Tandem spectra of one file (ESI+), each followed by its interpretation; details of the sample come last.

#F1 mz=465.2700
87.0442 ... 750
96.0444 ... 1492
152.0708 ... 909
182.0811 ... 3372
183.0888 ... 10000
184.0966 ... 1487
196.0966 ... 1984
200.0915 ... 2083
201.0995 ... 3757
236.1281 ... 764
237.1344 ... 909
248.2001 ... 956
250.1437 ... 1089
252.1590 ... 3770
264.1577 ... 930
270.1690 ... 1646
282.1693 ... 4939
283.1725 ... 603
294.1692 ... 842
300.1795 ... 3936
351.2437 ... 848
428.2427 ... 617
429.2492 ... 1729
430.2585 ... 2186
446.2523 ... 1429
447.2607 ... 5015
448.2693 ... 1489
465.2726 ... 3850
Best ion formula, uncertain: C23H37N4O6+. Confidence 0.58. tR 174 s.
Peaks: 465.2726 = precursor; 448.2693 = C23H36N4O5+•; 447.2607 = C23H35N4O5+ loss of H2O; 446.2523 = C23H34N4O5+•; 430.2585 = C23H34N4O4+•; 429.2492 = C23H33N4O4+ loss of 2 H2O; 300.1795 = C15H26NO5+; 294.1692 = C16H24NO4+; 282.1693 = C15H24NO4+; 270.1690 = C14H24NO4+; 252.1590 = C14H22NO3+; 250.1437 = C14H20NO3+; 248.2001 = C16H26NO+; 236.1281 = C13H18NO3+; 200.0915 = C9H14NO4+; 196.0966 = C10H14NO3+; 184.0966 = C9H14NO3+; 183.0888 = C9H13NO3+•; 182.0811 = C9H12NO3+; 152.0708 = C8H10NO2+; 96.0444 = C5H6NO+; 87.0442 = C4H7O2+

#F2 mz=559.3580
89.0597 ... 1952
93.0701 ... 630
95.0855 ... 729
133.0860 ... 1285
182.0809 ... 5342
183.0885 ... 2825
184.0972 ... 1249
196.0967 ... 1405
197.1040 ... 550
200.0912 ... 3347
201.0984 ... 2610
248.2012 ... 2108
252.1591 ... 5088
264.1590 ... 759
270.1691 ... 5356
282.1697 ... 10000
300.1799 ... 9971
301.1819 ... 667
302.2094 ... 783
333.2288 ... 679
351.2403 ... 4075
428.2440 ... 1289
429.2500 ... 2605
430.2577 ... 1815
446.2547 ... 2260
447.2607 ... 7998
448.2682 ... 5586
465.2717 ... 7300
Best ion formula, uncertain: C28H51N2O9+. This ion alone may not settle the call. Confidence 0.80. tR 176 s.
Peaks: 465.2717 = C25H39NO7+•; 448.2682 = C25H38NO6+; 447.2607 = C22H39O9+; 446.2547 = C25H36NO6+; 430.2577 = C25H36NO5+; 429.2500 = C22H37O8+; 428.2440 = C25H34NO5+; 351.2403 = C20H33NO4+•; 333.2288 = C17H33O6+; 300.1799 = C15H26NO5+; 282.1697 = C15H24NO4+; 270.1691 = C14H24NO4+; 264.1590 = C15H22NO3+; 252.1591 = C14H22NO3+; 248.2012 = C16H26NO+; 200.0912 = C9H14NO4+; 196.0967 = C10H14NO3+; 184.0972 = C9H14NO3+; 183.0885 = C9H13NO3+•; 182.0809 = C9H12NO3+; 133.0860 = C6H13O3+; 95.0855 = C7H11+; 93.0701 = C7H9+; 89.0597 = C4H9O2+

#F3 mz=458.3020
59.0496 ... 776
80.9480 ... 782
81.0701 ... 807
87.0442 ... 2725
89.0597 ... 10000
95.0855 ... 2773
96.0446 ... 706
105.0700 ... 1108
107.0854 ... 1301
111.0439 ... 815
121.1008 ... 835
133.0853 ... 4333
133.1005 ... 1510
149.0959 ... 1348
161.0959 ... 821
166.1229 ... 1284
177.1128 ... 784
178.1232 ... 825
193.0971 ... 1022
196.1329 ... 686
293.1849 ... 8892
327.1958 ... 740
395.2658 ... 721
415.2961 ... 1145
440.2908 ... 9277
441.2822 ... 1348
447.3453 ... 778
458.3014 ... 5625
Best ion formula, uncertain: C26H40N3O4+. This ion alone may not settle the call. Confidence 0.56. tR 178 s.
Peaks: 458.3014 = precursor; 440.2908 = C26H38N3O3+ loss of H2O; 415.2961 = C25H39N2O3+ loss of HNCO; 327.1958 = C21H27O3+; 293.1849 = C16H25N2O3+; 196.1329 = C11H18NO2+; 193.0971 = C10H13N2O2+; 178.1232 = C11H16NO+; 166.1229 = C10H16NO+; 161.0959 = C11H13O+; 149.0959 = C10H13O+; 133.1005 = C10H13+; 121.1008 = C9H13+; 111.0439 = C6H7O2+; 107.0854 = C8H11+; 105.0700 = C8H9+; 96.0446 = C5H6NO+; 95.0855 = C7H11+; 87.0442 = C4H7O2+; 81.0701 = C6H9+; 59.0496 = C3H7O+

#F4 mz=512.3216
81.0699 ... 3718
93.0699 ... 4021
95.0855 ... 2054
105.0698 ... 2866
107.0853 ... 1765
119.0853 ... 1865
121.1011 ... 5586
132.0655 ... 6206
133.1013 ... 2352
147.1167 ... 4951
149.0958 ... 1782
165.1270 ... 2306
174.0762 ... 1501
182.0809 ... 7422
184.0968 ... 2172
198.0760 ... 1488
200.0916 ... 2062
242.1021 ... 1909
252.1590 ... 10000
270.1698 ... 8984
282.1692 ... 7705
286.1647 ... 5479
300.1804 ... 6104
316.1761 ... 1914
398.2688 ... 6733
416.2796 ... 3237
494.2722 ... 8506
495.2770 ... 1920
Best ion formula, uncertain: C27H46NO8+. Confidence 0.80. tR 178 s.
Peaks: 416.2796 = C25H38NO4+ loss of C2H8O4; 398.2688 = C25H36NO3+; 316.1761 = C15H26NO6+; 300.1804 = C15H26NO5+; 286.1647 = C14H24NO5+; 282.1692 = C15H24NO4+; 270.1698 = C14H24NO4+; 252.1590 = C14H22NO3+; 242.1021 = C11H16NO5+; 200.0916 = C9H14NO4+; 198.0760 = C9H12NO4+; 184.0968 = C9H14NO3+; 182.0809 = C9H12NO3+; 174.0762 = C7H12NO4+; 165.1270 = C11H17O+; 149.0958 = C10H13O+; 147.1167 = C11H15+; 133.1013 = C10H13+; 132.0655 = C5H10NO3+; 121.1011 = C9H13+; 119.0853 = C9H11+; 107.0853 = C8H11+; 105.0698 = C8H9+; 95.0855 = C7H11+; 93.0699 = C7H9+; 81.0699 = C6H9+

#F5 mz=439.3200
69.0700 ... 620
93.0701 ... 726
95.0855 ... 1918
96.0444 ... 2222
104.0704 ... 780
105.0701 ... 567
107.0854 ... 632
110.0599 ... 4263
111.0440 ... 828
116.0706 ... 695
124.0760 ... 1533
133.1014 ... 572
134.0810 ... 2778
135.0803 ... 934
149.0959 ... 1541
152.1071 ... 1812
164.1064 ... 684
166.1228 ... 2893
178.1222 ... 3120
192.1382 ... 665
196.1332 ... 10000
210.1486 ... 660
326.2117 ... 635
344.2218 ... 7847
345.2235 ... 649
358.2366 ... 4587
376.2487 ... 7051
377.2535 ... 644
The ion is C29H43O3+. A better scan would help confirm this. Some main peaks are unassigned, so the spectrum may be mixed. tR 181 s.

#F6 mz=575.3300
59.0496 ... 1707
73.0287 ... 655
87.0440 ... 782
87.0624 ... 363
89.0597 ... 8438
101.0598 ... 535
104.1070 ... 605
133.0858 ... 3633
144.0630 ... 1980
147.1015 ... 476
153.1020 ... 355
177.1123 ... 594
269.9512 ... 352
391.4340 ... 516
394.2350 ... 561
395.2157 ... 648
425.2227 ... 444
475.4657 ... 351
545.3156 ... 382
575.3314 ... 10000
Low-mass fragments fit 147.1015 C7H15O3+, 133.0858 C6H13O3+, 104.1070 C5H14NO+, 101.0598 C5H9O2+, 89.0597 C4H9O2+, 87.0440 C4H7O2+, 73.0287 C3H5O2+, 59.0496 C3H7O+. Often a marker: 133.0858 (polyethylene glycol unit), 89.0597 (polyethylene glycol unit); isomers are possible. Tentative formulas, best first: C29H48N2NaO8+ 0.28. tR 182 s.

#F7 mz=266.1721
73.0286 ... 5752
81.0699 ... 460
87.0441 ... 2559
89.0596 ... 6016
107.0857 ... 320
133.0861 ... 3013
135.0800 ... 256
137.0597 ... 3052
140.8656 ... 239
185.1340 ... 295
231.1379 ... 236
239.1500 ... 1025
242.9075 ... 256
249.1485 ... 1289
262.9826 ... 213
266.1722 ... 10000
Low-mass fragments fit 133.0861 C6H13O3+, 89.0596 C4H9O2+, 87.0441 C4H7O2+, 81.0699 C6H9+, 73.0286 C3H5O2+. Often a marker: 133.0861 (polyethylene glycol unit), 89.0596 (polyethylene glycol unit); isomers are possible. Tentative formulas, best first: C13H25NNaO3+ 0.18. tR 182 s.

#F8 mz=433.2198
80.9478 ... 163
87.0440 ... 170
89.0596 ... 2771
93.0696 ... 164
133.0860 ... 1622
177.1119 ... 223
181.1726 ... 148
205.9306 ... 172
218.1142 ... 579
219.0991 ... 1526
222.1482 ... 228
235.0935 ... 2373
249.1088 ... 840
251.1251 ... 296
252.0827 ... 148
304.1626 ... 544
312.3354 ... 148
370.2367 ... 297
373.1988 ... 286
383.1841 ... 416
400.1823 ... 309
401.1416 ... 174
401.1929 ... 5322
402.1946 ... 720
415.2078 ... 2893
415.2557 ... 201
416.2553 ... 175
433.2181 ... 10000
Likely formula C22H34O7 ([M+Na]+, ion C22H34NaO7+). Confidence 0.75. tR 184 s.
Peaks: 433.2181 = precursor; 415.2078 = C22H32NaO6+ loss of H2O; 401.1929 = C21H30NaO6+ loss of CH4O; 373.1988 = C20H30NaO5+ loss of C2H4O2; 251.1251 = C12H20NaO4+; 249.1088 = C12H18NaO4+; 235.0935 = C11H16NaO4+; 219.0991 = C11H16NaO3+; 177.1119 = C8H17O4+; 133.0860 = C6H13O3+; 89.0596 = C4H9O2+

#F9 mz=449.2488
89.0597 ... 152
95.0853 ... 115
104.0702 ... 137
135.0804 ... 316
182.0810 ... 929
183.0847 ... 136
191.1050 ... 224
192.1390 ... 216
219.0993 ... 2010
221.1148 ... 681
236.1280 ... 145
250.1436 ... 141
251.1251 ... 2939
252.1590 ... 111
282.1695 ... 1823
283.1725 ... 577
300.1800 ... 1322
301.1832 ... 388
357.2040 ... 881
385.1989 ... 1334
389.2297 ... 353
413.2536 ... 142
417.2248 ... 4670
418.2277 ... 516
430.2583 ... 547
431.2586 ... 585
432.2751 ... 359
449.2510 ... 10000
Best ion formula, uncertain: C20H37N2O9+. This ion alone may not settle the call. Confidence 0.59. tR 186 s.
Peaks: 449.2510 = precursor; 417.2248 = C19H33N2O8+ loss of CH4O; 389.2297 = C18H33N2O7+ loss of C2H4O2; 385.1989 = C18H29N2O7+ loss of C2H8O2; 300.1800 = C15H26NO5+; 282.1695 = C15H24NO4+; 192.1390 = C12H18NO+; 182.0810 = C9H12NO3+; 135.0804 = C9H11O+

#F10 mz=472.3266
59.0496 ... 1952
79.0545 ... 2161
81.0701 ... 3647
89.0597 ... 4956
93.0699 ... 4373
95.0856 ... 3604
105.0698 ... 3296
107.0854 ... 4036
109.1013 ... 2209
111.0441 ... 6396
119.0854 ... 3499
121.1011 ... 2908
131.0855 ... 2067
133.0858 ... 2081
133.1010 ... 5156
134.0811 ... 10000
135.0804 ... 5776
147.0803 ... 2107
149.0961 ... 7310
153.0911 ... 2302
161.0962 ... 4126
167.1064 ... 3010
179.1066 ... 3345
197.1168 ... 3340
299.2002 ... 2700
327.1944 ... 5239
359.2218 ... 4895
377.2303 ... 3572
Best ion formula, uncertain: C25H46NO7+. This ion alone may not settle the call. Confidence 0.76. tR 187 s.
Peaks: 377.2303 = C22H33O5+ loss of C3H13NO2; 359.2218 = C22H31O4+; 197.1168 = C11H17O3+; 179.1066 = C11H15O2+; 167.1064 = C10H15O2+; 161.0962 = C11H13O+; 153.0911 = C9H13O2+; 149.0961 = C10H13O+; 147.0803 = C10H11O+; 135.0804 = C9H11O+; 134.0811 = C5H12NO3+; 133.1010 = C10H13+; 131.0855 = C10H11+; 121.1011 = C9H13+; 119.0854 = C9H11+; 111.0441 = C6H7O2+; 109.1013 = C8H13+; 107.0854 = C8H11+; 105.0698 = C8H9+; 95.0856 = C7H11+; 93.0699 = C7H9+; 81.0701 = C6H9+; 79.0545 = C6H7+; 59.0496 = C3H7O+

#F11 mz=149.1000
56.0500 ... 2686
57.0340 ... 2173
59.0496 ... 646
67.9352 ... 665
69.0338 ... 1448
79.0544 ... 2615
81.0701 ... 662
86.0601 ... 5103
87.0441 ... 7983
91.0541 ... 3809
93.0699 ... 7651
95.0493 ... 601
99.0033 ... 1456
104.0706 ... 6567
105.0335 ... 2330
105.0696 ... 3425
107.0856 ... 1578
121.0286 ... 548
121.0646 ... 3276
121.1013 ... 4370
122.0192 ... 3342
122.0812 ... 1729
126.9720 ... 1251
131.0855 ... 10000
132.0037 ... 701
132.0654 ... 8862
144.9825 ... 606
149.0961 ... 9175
Low-mass fragments fit 59.0496 C3H7O+. tR 187 s.

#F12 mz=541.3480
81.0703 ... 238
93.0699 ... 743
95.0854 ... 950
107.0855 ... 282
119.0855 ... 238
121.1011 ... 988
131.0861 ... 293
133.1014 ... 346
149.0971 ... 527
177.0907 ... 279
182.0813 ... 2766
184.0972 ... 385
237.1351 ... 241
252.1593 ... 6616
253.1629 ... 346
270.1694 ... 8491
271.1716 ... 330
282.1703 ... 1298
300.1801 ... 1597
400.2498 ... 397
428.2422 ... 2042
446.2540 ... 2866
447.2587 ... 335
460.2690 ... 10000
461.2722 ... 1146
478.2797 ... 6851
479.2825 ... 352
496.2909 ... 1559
Best ion formula, uncertain: C28H49N2O8+. Confidence 0.84. tR 188 s.
Peaks: 496.2909 = C26H42NO8+ loss of C2H7N; 478.2797 = C26H40NO7+ loss of C2H9NO; 460.2690 = C26H38NO6+ loss of C2H11NO2; 446.2540 = C25H36NO6+ loss of C3H13NO2; 428.2422 = C25H34NO5+; 300.1801 = C15H26NO5+; 282.1703 = C15H24NO4+; 270.1694 = C14H24NO4+; 252.1593 = C14H22NO3+; 182.0813 = C9H12NO3+; 121.1011 = C9H13+; 95.0854 = C7H11+; 93.0699 = C7H9+

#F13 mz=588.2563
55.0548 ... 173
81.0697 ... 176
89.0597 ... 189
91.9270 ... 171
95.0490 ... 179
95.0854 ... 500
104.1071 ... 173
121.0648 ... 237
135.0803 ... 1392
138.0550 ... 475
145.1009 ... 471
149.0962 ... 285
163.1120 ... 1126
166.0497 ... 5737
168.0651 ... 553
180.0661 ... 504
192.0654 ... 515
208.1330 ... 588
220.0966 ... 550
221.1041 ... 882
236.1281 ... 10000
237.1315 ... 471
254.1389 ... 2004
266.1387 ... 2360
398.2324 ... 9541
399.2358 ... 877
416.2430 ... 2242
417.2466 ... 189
Low-mass fragments fit 163.1120 C11H15O+, 95.0854 C7H11+. Tentative formulas, best first: C27H43NO11P+ 0.39. tR 189 s.

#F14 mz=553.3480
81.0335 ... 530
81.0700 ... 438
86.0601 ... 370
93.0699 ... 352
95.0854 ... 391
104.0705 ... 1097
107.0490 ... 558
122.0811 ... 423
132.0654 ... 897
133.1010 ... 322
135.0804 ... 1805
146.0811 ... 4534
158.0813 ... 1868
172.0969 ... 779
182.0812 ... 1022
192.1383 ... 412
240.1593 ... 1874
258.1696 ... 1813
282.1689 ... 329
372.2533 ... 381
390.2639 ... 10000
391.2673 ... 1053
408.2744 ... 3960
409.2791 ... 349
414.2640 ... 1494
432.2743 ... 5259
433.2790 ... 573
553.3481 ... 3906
Best ion formula, uncertain: C29H49N2O8+. Confidence 0.65. tR 190 s.
Peaks: 553.3481 = precursor; 432.2743 = C25H38NO5+; 408.2744 = C23H38NO5+; 390.2639 = C23H36NO4+; 258.1696 = C13H24NO4+; 240.1593 = C13H22NO3+; 192.1383 = C12H18NO+; 182.0812 = C9H12NO3+; 172.0969 = C8H14NO3+; 158.0813 = C7H12NO3+; 146.0811 = C6H12NO3+; 135.0804 = C9H11O+; 132.0654 = C5H10NO3+; 122.0811 = C4H12NO3+; 107.0490 = C7H7O+; 104.0705 = C4H10NO2+; 81.0700 = C6H9+; 81.0335 = C5H5O+

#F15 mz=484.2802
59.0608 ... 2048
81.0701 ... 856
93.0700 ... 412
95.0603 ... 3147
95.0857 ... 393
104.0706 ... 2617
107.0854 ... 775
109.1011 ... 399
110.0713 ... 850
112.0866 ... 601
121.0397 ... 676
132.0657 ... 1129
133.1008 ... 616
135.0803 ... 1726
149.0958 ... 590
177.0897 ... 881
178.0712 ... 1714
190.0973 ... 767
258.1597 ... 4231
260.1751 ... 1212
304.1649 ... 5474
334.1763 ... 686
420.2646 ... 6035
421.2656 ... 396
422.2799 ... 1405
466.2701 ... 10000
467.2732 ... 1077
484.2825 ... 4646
Likely formula C27H37N3O5 ([M+H]+, ion C27H38N3O5+). Likely class: Carboxylic acids and derivatives. Confidence 0.83. tR 190 s.
Peaks: 484.2825 = precursor; 466.2701 = C27H36N3O4+ loss of H2O; 422.2799 = C26H36N3O2+ loss of CH2O3; 420.2646 = C26H34N3O2+ loss of CH2O2 + H2O; 334.1763 = C17H24N3O4+; 304.1649 = C16H22N3O3+; 260.1751 = C15H22N3O+; 258.1597 = C15H20N3O+; 190.0973 = C10H12N3O+; 178.0712 = C6H12NO5+; 149.0958 = C10H13O+; 135.0803 = C9H11O+; 133.1008 = C10H13+; 132.0657 = C5H10NO3+; 121.0397 = C6H5N2O+; 112.0866 = C5H10N3+; 110.0713 = C5H8N3+; 107.0854 = C8H11+; 104.0706 = C4H10NO2+; 95.0603 = C5H7N2+; 93.0700 = C7H9+; 81.0701 = C6H9+; 59.0608 = C2H7N2+

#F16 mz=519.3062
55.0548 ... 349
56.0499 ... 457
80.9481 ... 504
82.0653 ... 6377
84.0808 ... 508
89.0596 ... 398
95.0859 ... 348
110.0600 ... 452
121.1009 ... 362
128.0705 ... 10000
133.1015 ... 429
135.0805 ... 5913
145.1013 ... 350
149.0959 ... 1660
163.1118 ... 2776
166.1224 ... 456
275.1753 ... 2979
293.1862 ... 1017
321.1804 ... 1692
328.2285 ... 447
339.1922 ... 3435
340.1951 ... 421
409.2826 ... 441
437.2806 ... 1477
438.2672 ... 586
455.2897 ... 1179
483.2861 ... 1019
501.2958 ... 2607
Likely formula C28H42N2O7 ([M+H]+, ion C28H43N2O7+). Confidence 0.88. tR 191 s.
Peaks: 501.2958 = C28H41N2O6+ loss of H2O; 483.2861 = C28H39N2O5+ loss of 2 H2O; 455.2897 = C27H39N2O4+ loss of CH2O2 + H2O; 437.2806 = C27H37N2O3+ loss of CH6O4; 339.1922 = C17H27N2O5+; 328.2285 = C21H30NO2+; 321.1804 = C17H25N2O4+; 293.1862 = C16H25N2O3+; 275.1753 = C16H23N2O2+; 166.1224 = C10H16NO+; 163.1118 = C11H15O+; 149.0959 = C10H13O+; 135.0805 = C9H11O+; 133.1015 = C10H13+; 128.0705 = C6H10NO2+; 110.0600 = C6H8NO+; 84.0808 = C5H10N+; 82.0653 = C5H8N+; 56.0499 = C3H6N+

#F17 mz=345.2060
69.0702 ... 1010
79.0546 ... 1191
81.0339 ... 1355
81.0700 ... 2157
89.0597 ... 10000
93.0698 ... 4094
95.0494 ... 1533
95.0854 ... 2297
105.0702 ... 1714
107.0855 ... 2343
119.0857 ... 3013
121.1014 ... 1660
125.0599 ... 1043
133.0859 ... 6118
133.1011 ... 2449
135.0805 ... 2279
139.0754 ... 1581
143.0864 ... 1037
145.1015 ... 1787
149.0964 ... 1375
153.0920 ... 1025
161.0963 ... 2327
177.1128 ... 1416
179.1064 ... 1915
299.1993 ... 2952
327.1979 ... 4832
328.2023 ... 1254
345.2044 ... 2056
Likely formula C21H28O4 ([M+H]+, ion C21H29O4+). Confidence 0.84. tR 191 s.
Peaks: 345.2044 = precursor; 299.1993 = C20H27O2+ loss of CH2O2; 179.1064 = C11H15O2+; 161.0963 = C11H13O+; 149.0964 = C10H13O+; 145.1015 = C11H13+; 143.0864 = C11H11+; 139.0754 = C8H11O2+; 135.0805 = C9H11O+; 133.1011 = C10H13+; 125.0599 = C7H9O2+; 121.1014 = C9H13+; 119.0857 = C9H11+; 107.0855 = C8H11+; 105.0702 = C8H9+; 95.0854 = C7H11+; 95.0494 = C6H7O+; 93.0698 = C7H9+; 81.0700 = C6H9+; 81.0339 = C5H5O+; 79.0546 = C6H7+; 69.0702 = C5H9+
Structure candidates for C21H28O4 [M+H]+, most likely first: CC(=CCCC1=CC(=O)OC1)CCC=C(C)CCCC1=CCOC1=O (in silico), p=7%; CC(=CCCC1=CC(=O)OC1)CCC=C(C)CCCC1=CC(=O)OC1 (in silico), p=4%; other, p=89%

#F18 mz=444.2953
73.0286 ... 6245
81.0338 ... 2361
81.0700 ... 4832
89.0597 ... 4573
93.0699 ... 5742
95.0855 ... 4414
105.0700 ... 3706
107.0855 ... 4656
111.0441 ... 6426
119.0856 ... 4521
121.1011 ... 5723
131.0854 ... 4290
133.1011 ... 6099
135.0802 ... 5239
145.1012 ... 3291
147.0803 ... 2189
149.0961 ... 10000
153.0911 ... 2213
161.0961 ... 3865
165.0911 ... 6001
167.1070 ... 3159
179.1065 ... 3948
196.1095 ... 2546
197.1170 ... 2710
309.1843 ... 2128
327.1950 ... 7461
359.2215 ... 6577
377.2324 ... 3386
Best ion formula, uncertain: C23H42NO7+. Confidence 0.62. tR 192 s.
Peaks: 377.2324 = C22H33O5+ loss of CH9NO2; 359.2215 = C22H31O4+ loss of CH11NO3; 327.1950 = C21H27O3+; 197.1170 = C11H17O3+; 196.1095 = C11H16O3+•; 179.1065 = C11H15O2+; 167.1070 = C10H15O2+; 165.0911 = C10H13O2+; 161.0961 = C11H13O+; 153.0911 = C9H13O2+; 149.0961 = C10H13O+; 147.0803 = C10H11O+; 145.1012 = C11H13+; 135.0802 = C9H11O+; 133.1011 = C10H13+; 131.0854 = C10H11+; 121.1011 = C9H13+; 119.0856 = C9H11+; 111.0441 = C6H7O2+; 107.0855 = C8H11+; 105.0700 = C8H9+; 95.0855 = C7H11+; 93.0699 = C7H9+; 89.0597 = C4H9O2+; 81.0700 = C6H9+; 81.0338 = C5H5O+; 73.0286 = C3H5O2+

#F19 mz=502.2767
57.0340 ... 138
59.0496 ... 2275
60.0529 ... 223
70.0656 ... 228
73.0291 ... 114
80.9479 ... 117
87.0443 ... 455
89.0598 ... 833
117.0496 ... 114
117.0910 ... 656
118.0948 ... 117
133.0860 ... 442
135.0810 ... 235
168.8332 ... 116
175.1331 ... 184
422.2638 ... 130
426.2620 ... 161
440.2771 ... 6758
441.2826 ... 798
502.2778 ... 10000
Low-mass fragments fit 133.0860 C6H13O3+, 117.0910 C6H13O2+, 89.0598 C4H9O2+, 87.0443 C4H7O2+, 59.0496 C3H7O+. Tentative formulas, best first: C26H41NNaO7+ 0.35. tR 193 s.

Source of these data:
Source given for the study: environmental samples
Mass spectrometer: Q Exactive
Preparation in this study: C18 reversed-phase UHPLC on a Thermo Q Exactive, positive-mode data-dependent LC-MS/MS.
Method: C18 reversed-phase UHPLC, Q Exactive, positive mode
Data set: EMP 500 Metabolomics
Repository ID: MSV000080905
